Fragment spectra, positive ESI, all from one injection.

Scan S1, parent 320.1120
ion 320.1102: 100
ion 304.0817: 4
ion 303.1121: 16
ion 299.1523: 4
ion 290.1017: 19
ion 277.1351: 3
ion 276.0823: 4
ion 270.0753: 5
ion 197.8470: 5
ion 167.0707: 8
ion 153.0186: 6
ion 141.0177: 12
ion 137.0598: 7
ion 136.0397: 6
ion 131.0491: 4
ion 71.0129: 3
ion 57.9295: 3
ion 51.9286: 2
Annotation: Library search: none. No formula scored well. Neutral losses: CH2O to 290.1017. Small ions: 137.0598 C8H9O2+, 71.0129 C3H3O2+. Retention 7.9 min.

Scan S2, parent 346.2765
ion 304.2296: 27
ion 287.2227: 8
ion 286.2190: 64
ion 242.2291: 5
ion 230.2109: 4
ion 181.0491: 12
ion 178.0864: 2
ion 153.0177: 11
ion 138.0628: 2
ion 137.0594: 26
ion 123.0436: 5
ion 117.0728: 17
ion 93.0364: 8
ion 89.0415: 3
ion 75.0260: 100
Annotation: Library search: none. No formula scored well. Neutral losses: C3H6 to 304.2296. Small ions: 123.0436 C7H7O2+. Retention 7.9 min.

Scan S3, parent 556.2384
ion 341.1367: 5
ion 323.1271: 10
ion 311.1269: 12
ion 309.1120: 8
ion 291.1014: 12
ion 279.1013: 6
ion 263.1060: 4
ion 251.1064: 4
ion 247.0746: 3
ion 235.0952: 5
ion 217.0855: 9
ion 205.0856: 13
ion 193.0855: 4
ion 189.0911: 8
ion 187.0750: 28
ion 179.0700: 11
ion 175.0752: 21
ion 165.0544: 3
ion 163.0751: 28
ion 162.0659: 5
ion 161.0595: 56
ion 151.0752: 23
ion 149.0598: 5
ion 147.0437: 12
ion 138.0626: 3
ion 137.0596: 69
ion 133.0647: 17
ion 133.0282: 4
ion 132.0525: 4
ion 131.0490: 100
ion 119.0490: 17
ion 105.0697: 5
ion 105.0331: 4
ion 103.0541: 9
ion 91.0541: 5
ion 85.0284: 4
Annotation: Tentatively COc1cc(C(OC2OC(CO)C(O)C(O)C2O)C(CO)Oc2ccc(C=CCO)cc2OC)ccc1O or a related isomer (C26H34O12, [M+NH4]+). Estimated probability 0.53. Retention 7.9 min.
Assigned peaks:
- 291.1014 C19H15O3+
- 279.1013 C18H15O3+
- 263.1060 C18H15O2+
- 251.1064 C17H15O2+
- 217.0855 C13H13O3+
- 205.0856 C12H13O3+
- 193.0855 C11H13O3+
- 189.0911 C12H13O2+
- 187.0750 C12H11O2+
- 179.0700 C10H11O3+
- 175.0752 C11H11O2+
- 163.0751 C10H11O2+
- 161.0595 C10H9O2+
- 151.0752 C9H11O2+
- 149.0598 C9H9O2+
- 147.0437 C9H7O2+
- 137.0596 C8H9O2+
- 133.0647 C9H9O+
- 133.0282 C8H5O2+
- 131.0490 C9H7O+
- 119.0490 C8H7O+
- 105.0697 C8H9+
- 105.0331 C7H5O+
- 103.0541 C8H7+
- 91.0541 C7H7+
- 85.0284 C4H5O2+
Possible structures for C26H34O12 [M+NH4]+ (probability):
- Citrusin A, COc1cc(C=CCO)ccc1OC(CO)C(O)c1ccc(OC2OC(CO)C(O)C(O)C2O)c(OC)c1 (0.30)
- COc1ccc(C(OC2OC(CO)C(O)C(O)C2O)C(CO)Oc2ccc(C=CCO)cc2OC)cc1O (0.13)
- COc1cc(C(OC2OC(CO)C(O)C(O)C2O)C(CO)Oc2ccc(C=CCO)cc2OC)ccc1O (0.11)
- COc1cc(C(O)C(CO)Oc2ccc(C=CCOC3OC(CO)C(O)C(O)C3O)cc2OC)ccc1O (0.07)
- COc1cc(C(O)C(COC2OC(CO)C(O)C(O)C2O)Oc2ccc(C=CCO)cc2OC)ccc1O (0.07)
- other (0.32)

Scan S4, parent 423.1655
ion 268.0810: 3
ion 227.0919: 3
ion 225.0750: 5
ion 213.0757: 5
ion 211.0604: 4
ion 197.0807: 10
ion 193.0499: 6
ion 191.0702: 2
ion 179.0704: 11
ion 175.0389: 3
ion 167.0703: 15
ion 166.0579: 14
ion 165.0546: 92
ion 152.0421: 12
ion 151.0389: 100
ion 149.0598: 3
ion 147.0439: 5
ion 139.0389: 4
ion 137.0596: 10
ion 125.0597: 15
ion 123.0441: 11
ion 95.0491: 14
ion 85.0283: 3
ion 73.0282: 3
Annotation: Best ion formula, uncertain: C21H27O9+. A better scan would help confirm this. Estimated probability 0.89. Retention 8.0 min.
Assigned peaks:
- 225.0750 C11H13O5+
- 213.0757 C10H13O5+
- 197.0807 C10H13O4+
- 193.0499 C10H9O4+
- 179.0704 C10H11O3+
- 167.0703 C9H11O3+
- 165.0546 C9H9O3+
- 151.0389 C8H7O3+
- 147.0439 C9H7O2+
- 137.0596 C8H9O2+
- 125.0597 C7H9O2+
- 123.0441 C7H7O2+
- 95.0491 C6H7O+

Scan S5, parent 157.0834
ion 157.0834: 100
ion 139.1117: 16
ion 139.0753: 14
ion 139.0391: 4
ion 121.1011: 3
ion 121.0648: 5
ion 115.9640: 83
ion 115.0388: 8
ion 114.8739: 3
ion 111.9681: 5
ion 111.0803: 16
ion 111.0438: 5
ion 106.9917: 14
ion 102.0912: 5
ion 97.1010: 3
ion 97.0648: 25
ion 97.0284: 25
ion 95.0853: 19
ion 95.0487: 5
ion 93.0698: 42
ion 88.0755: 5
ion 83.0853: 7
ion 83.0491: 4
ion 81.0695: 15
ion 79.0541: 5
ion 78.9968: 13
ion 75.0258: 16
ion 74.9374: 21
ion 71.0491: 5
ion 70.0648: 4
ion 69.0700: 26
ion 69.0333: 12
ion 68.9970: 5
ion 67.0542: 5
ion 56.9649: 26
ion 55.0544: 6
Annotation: Composition C6H14NaO3+; not identified further. Another ion of the same compound would help confirm this. Some main peaks are unassigned, so the spectrum may be mixed. Retention 7.9 min.

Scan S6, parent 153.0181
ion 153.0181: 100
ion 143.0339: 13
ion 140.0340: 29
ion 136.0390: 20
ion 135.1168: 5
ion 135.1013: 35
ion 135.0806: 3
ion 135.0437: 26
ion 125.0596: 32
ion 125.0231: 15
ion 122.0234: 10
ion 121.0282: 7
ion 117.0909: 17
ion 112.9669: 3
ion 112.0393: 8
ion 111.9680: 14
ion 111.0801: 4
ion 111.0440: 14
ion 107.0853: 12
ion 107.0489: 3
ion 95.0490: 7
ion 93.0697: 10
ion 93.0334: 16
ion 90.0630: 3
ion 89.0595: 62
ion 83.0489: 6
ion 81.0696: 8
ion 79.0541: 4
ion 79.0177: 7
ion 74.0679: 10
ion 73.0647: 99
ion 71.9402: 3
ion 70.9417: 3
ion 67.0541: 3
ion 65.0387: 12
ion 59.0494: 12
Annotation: Best ion formula, uncertain: C7H5O4+. Some main peaks are unassigned, so the spectrum may be mixed. Retention 7.9 min.

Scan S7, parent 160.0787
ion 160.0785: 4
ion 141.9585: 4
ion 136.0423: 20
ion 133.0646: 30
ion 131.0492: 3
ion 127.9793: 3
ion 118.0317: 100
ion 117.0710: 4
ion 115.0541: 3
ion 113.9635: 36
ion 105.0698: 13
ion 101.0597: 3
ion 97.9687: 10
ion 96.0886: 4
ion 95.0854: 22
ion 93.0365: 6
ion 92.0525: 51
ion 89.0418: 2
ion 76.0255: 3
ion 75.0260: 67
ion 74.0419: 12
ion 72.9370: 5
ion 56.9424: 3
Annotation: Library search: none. Formula candidates: C7H14NOS+ 0.51. Under C7H14NOS+: assigned ions: 118.0317 C4H8NOS+, 95.0854 C7H11+, 93.0365 C3H9OS+, 92.0525 C3H10NS+, 75.0260 C3H7S+. Neutral losses: C3H6 to 118.0317. Retention 7.9 min.

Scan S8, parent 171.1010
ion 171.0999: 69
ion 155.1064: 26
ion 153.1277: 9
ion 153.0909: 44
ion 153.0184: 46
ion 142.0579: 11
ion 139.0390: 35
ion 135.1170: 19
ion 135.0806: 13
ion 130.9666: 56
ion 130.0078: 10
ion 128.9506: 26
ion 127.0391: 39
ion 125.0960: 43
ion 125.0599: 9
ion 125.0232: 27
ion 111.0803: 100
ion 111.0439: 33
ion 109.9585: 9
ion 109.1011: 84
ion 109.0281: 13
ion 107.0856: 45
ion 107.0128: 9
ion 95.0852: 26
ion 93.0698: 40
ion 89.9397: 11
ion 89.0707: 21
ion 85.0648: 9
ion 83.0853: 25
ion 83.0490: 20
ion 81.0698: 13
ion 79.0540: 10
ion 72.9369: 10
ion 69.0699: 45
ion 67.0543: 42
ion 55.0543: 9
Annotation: Likely formula C9H14O3 ([M+H]+, ion C9H15O3+). Estimated probability 0.73. Retention 7.9 min.
Assigned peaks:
- 171.0999 C9H15O3+ precursor
- 153.0909 C9H13O2+ loss of H2O
- 135.0806 C9H11O+ loss of 2 H2O
- 127.0391 C6H7O3+ loss of C3H8
- 125.0960 C8H13O+ loss of CH2O2
- 125.0599 C7H9O2+ loss of C2H6O
- 111.0803 C7H11O+ loss of C2H4O2
- 111.0439 C6H7O2+ loss of C3H8O
- 109.1011 C8H13+ loss of CH2O3
- 109.0281 C6H5O2+ loss of C3H10O
- 107.0856 C8H11+ loss of CH2O2 + H2O
- 95.0852 C7H11+ loss of C2H4O3
- 93.0698 C7H9+ loss of C2H6O3
- 85.0648 C5H9O+ loss of C4H6O2
- 83.0853 C6H11+ loss of C3H4O3
- 83.0490 C5H7O+ loss of C4H8O2
- 81.0698 C6H9+ loss of C3H6O3
- 79.0540 C6H7+ loss of C3H8O3
- 69.0699 C5H9+
- 67.0543 C5H7+
- 55.0543 C4H7+

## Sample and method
Organisms in the study include: Bacteria, Fungi
Acquired on: Q Exactive Plus
Sample: method: reverse phase LC-MS/MS, Q Exactive Plus; material: wood shavings extract
Project: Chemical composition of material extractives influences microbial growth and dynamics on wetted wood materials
